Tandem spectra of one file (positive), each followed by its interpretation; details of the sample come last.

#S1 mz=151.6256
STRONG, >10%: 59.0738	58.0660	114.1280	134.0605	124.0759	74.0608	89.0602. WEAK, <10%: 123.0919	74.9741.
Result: Formula: undetermined. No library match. Retention 813 s. Collision energy 35.

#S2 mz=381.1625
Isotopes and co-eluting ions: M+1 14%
STRONG, >10%: 169.0975 [C8H13N2O2+]	72.0815 [C4H10N+]	364.1360	381.1631 [C14H29N4O4S2+ (precursor)]	240.1708 [C12H22N3O2+]	293.0623	310.0892 [C10H20N3O4S2+ (C4H9N lost)]	127.0870 [C6H11N2O+]	75.0924 [C3H11N2+]	208.0099 [C6H10NO3S2+]. WEAK, <10%: 84.0815 [C5H10N+]	305.1228	222.1605 [C12H20N3O+]	365.1397	129.1389 [C7H17N2+]	168.1128 [C8H14N3O+]	58.0660 [C3H8N+]	304.8738.
Result: Tentative composition C14H29N4O4S2+. Estimated probability 0.59. Retention 813 s. Collision energy 35.

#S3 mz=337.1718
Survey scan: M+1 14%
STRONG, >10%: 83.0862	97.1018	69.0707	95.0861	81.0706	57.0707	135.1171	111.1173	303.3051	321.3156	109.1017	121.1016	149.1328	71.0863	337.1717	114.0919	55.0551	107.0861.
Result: Formula candidates: C12H25N4O7+ 0.63. If right, neutral C12H24N4O7, [M+H]+. If C12H25N4O7+: fragments: 135.1171 C10H15+, 121.1016 C9H13+, 114.0919 C6H12NO+, 111.1173 C8H15+, 109.1017 C8H13+, 107.0861 C8H11+, 97.1018 C7H13+, 95.0861 C7H11+, 83.0862 C6H11+, 81.0706 C6H9+, 71.0863 C5H11+, 69.0707 C5H9+, 57.0707 C4H9+, 55.0551 C4H7+. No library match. Retention 810 s. Collision energy 35.

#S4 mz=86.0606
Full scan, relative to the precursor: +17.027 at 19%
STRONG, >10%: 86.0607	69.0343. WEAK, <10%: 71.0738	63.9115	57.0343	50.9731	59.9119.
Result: Precursor loses NH3 to 69.0343. Low-mass fragments fit 69.0343 C4H5O+. Formula: undetermined. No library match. Retention 817 s. Collision energy 35.

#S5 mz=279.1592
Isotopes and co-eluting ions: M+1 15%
STRONG, >10%: 149.0236 [C8H5O3+]. WEAK, <10%: 57.0707 [C4H9+].
Result: Ion C16H23O4+, likely [M+H]+ of C16H22O4; structure open. Likely class: Benzene and substituted derivatives. Estimated probability 0.99. Retention 815 s. Collision energy 35.
Candidates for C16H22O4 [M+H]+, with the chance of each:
- Dibutyl phthalate, CCCCOC(=O)c1ccccc1C(=O)OCCCC 0.30
- Diisobutyl phthalate, CC(C)COC(=O)c1ccccc1C(=O)OCC(C)C 0.11
- not listed 0.59

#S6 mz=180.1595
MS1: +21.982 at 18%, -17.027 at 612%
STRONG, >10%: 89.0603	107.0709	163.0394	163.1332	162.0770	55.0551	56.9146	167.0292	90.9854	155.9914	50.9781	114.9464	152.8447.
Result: Ion formula C8H22NO3+; adduct and structure open. Retention 816 s. Collision energy 35.

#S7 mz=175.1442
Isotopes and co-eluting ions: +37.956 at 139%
STRONG, >10%: 84.0815 [C5H10N+ (C3H9NO2 lost)]	130.0866 [C6H12NO2+ (C2H7N lost)]	175.1445 [C8H19N2O2+ (precursor)]	130.1228 [C7H16NO+ (CH3NO lost)]	70.0658 [C4H8N+]	159.0763. WEAK, <10%: 113.0713 [C5H9N2O+ (C3H10O lost)]	60.0563	116.0709 [C5H10NO2+ (C3H9N lost)]	88.0221	135.9577	69.0572	116.1306	53.0349	56.0599.
Result: Ion C8H19N2O2+, likely [M+H]+ of C8H18N2O2; structure open. Estimated probability 0.78. Retention 818 s. Collision energy 35.
Candidates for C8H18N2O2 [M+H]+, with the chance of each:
- N6,N6-Dimethyllysine, CN(C)CCCCC(N)C(=O)O 0.37
- 2-amino-6-(ethylamino)hexanoic acid, CCNCCCCC(N)C(=O)O 0.05
- not listed 0.58

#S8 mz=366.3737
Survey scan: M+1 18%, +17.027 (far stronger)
STRONG, >10%: 95.0861 [C7H11+]	83.0861 [C6H11+]	135.1170 [C10H15+]	349.3467 [C24H45O+ (NH3 lost)]	366.3732 [C24H48NO+ (precursor)]	111.1173 [C8H15+]	71.0864 [C5H11+]	121.1013 [C9H13+]	97.1018 [C7H13+]	125.0964 [C8H13O+]	86.0606 [C4H8NO+]	153.1277 [C10H17O+]	133.0241	57.0708 [C4H9+]	81.0705 [C6H9+]	331.3365 [C24H43+ (H2O + NH3 lost)]	56.9961	342.1525.
Result: A weak lead: FA 24:1 amide, C24H47NO, [M+H]+. Estimated probability 0.66. Retention 814 s. Collision energy 35.

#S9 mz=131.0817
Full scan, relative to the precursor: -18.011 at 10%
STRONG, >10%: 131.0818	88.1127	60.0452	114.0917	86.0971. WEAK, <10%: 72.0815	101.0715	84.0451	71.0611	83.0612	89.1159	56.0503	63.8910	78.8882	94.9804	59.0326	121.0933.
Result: Ion formula C5H11N2O2+; adduct and structure open. Retention 812 s. Collision energy 35.

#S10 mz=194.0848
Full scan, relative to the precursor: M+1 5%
STRONG, >10%: 194.0849 [C7H16NO3S+ (precursor)]	72.0815 [C4H10N+]	123.0114 [C3H7O3S+ (C4H9N lost)]	135.0443. WEAK, <10%: 147.0807	71.0737	163.0391	176.9617	58.0660 [C3H8N+]	59.0500 [C3H7O+].
Result: Tentatively 3-[2-hydroxypropyl(methyl)amino]propane-1-sulfonic acid, CC(O)CN(C)CCCS(=O)(=O)O or a related isomer (C7H17NO4S, [M+H-H2O]+). Estimated probability 0.50. Retention 815 s. Collision energy 35.
Candidates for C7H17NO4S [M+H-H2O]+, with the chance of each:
- 3-[2-hydroxypropyl(methyl)amino]propane-1-sulfonic acid, CC(O)CN(C)CCCS(=O)(=O)O 0.27
- C[N+](C)(CCO)CCCS(=O)(=O)[O-] 0.03
- not listed 0.70

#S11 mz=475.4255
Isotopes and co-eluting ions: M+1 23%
STRONG, >10%: 121.0651 [C8H9O+]	138.0915 [C8H12NO+].
Result: Tentative composition C30H55N2O2+. Estimated probability 0.74. Retention 809 s. Collision energy 35.

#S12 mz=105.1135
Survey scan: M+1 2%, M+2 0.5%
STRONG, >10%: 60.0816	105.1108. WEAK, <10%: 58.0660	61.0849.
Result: Tentative composition C3H13N4+. Retention 811 s. Collision energy 35.

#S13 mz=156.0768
STRONG, >10%: 110.0717 [C5H8N3+ histidine immonium]	156.0770 [C6H10N3O2+ (precursor)]. WEAK, <10%: 95.0611 [C5H7N2+ (CH3NO2 lost)].
Result: [M+H]+ of C6H9N3O2, probably histidine, NC(Cc1c[nH]cn1)C(=O)O. Likely class: Carboxylic acids and derivatives. Estimated probability 0.89. Retention 814 s. Collision energy 35.
Candidates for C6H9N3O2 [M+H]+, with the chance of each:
- histidine, NC(Cc1c[nH]cn1)C(=O)O 0.89
- not listed 0.11

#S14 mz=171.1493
STRONG, >10%: 125.1077 [C7H13N2+ (C2H6O lost)]	171.1493 [C9H19N2O+ (precursor)]	89.0716 [C3H9N2O+ (C6H10 lost)]	72.0452 [C3H6NO+ (C6H13N lost)]. WEAK, <10%: 154.0865	126.0915 [C7H12NO+ (C2H7N lost)]	83.0863 [C6H11+ (C3H8N2O lost)]	153.1025	126.1110	155.1185 [C8H15N2O+ (CH4 lost)]	114.0918 [C6H12NO+ (C3H7N lost)].
Result: Ion C9H19N2O+, likely [M+H]+ of C9H18N2O; structure open. Estimated probability 0.80. The spectrum may be mixed. Retention 818 s. Collision energy 35.

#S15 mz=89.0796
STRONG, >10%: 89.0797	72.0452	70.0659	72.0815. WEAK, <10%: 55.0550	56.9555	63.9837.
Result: Formula: undetermined. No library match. Retention 817 s. Collision energy 35.

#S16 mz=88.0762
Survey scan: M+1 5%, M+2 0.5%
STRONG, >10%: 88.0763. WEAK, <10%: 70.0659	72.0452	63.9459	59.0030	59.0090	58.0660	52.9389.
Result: Precursor loses H2O to 70.0659, CH2O to 58.0660. Low-mass fragments fit 72.0452 C3H6NO+, 70.0659 C4H8N+. Formula: undetermined. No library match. Retention 816 s. Collision energy 35.

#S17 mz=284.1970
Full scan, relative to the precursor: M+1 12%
STRONG, >10%: 239.1390 [C12H19N2O3+ (C2H7N lost)]	193.1333 [C11H17N2O+ (C3H9NO2 lost)]	221.1296 [C12H17N2O2+ (C2H9NO lost)]	232.9084	122.9550	78.8978	94.0350	76.0501.
Result: Tentative composition C14H26N3O3+. Estimated probability 0.86. Retention 814 s. Collision energy 35.

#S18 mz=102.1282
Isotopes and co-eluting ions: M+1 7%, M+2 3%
STRONG, >10%: 102.1282 [C6H16N+ (precursor)]	74.0972 [C4H12N+ (C2H4 lost)]. WEAK, <10%: 58.0660 [C3H8N+ (C3H8 lost)]	72.0815 [C4H10N+ (C2H6 lost)].
Result: [M+H]+ of C6H15N; best candidate, uncertain: Triethylamine, CCN(CC)CC. Likely class: Organonitrogen compounds. Estimated probability 0.55. Retention 817 s. Collision energy 35.
Candidates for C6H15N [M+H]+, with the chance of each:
- Triethylamine, CCN(CC)CC 0.55
- not listed 0.45

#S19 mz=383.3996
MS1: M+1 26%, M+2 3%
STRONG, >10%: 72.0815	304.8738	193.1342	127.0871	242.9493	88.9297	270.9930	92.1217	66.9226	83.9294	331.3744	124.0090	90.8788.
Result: Tentative composition C24H51N2O+. This scan alone may not settle the call. Some main peaks are unassigned, so the spectrum may be mixed. Retention 812 s. Collision energy 35.

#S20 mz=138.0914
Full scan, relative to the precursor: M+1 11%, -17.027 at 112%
STRONG, >10%: 121.0652 [C8H9O+ (NH3 lost)]. WEAK, <10%: 138.0915 [C8H12NO+ (precursor)]	93.0705 [C7H9+ (CH3NO lost)].
Result: Ion formula C8H12NO+; adduct and structure open. Likely class: Benzene and substituted derivatives. This scan alone may not settle the call. Estimated probability 0.98. Retention 819 s. Collision energy 35.

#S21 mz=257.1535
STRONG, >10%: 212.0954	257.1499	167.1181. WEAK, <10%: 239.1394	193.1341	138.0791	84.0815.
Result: Precursor loses C2H7N to 212.0954. Formula: undetermined. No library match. Retention 812 s. Collision energy 35.

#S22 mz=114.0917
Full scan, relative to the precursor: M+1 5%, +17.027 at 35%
STRONG, >10%: 114.0918 [C6H12NO+ (precursor)]. WEAK, <10%: 79.0550 [C6H7+ (H2O + NH3 lost)]	96.0815 [C6H10N+ (H2O lost)]	69.0707 [C5H9+ (CH3NO lost)]	97.0655 [C6H9O+ (NH3 lost)]	72.0816 [C4H10N+ (C2H2O lost)]	79.0573	79.0528	68.0502 [C4H6N+ (C2H6O lost)]	95.1315	63.9105.
Result: Ion formula C6H12NO+; adduct and structure open. This scan alone may not settle the call. Estimated probability 0.98. Retention 813 s. Collision energy 35.

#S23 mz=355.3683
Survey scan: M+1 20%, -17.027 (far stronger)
STRONG, >10%: 338.3416	97.1017 [C7H13+]	69.0708 [C5H9+]	321.3162	83.0863 [C6H11+]	303.3050	121.1017 [C9H13+]	57.0707 [C4H9+]	111.0810 [C7H11O+]	109.1016 [C8H13+]	304.8767	97.0655 [C6H9O+]	135.1170 [C10H15+]	128.1073 [C7H14NO+]	107.0860 [C8H11+]	55.0552 [C4H7+]	95.0862 [C7H11+]	67.0551 [C5H7+].
Result: Ion formula C22H47N2O+; adduct and structure open. Estimated probability 0.98. Retention 819 s. Collision energy 35.

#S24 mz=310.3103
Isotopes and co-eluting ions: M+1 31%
STRONG, >10%: 226.1273	83.0862 [C6H11+]	310.3107 [C20H40NO+ (precursor)]	97.1018 [C7H13+]	84.0814 [C5H10N+]	69.0707 [C5H9+]	128.0710	274.1478	129.0744	57.0707 [C4H9+]	304.8763	293.2844 [C20H37O+ (NH3 lost)]	71.0863 [C5H11+]	95.0862 [C7H11+]	135.1170 [C10H15+]	111.1173 [C8H15+]	114.0919 [C6H12NO+]	130.0865.
Result: Ion formula C20H40NO+; adduct and structure open. Estimated probability 0.99. Retention 810 s. Collision energy 35.

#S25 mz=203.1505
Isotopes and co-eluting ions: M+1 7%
STRONG, >10%: 203.1506 [C8H19N4O2+ (precursor)]	116.0710 [C5H10NO2+ (C3H9N3 lost)]	70.0659 [C4H8N+]	158.1290 [C7H16N3O+ (CH3NO lost)]	88.0876 [C3H10N3+]. WEAK, <10%: 71.0611 [C3H7N2+]	172.1083 [C7H14N3O2+ (CH5N lost)]	158.0927 [C6H12N3O2+ (C2H7N lost)]	115.0871 [C5H11N2O+ (C3H8N2O lost)]	133.0974 [C5H13N2O2+ (C3H6N2 lost)]	72.0815 [C4H10N+]	159.1326.
Result: [M+H]+ of C8H18N4O2; best candidate, uncertain: Symmetric dimethylarginine, CN=C(NC)NCCCC(N)C(=O)O. Likely class: Carboxylic acids and derivatives. Estimated probability 0.53. Retention 814 s. Collision energy 35.
Candidates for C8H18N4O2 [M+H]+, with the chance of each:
- Symmetric dimethylarginine, CN=C(NC)NCCCC(N)C(=O)O 0.53
- N,N-dimethylarginine, [H]N=C(NCCCC(N)C(=O)O)N(C)C 0.12
- not listed 0.35

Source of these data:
Source: Bacteroides fragilis
MS platform: Thermo Q-Exactive HF
Treatment: 13C-labelled inulin tracer
Strain: ATCC 25285
Time: 24 h
Material: microbial cells
Method: HILIC-HRMS
Run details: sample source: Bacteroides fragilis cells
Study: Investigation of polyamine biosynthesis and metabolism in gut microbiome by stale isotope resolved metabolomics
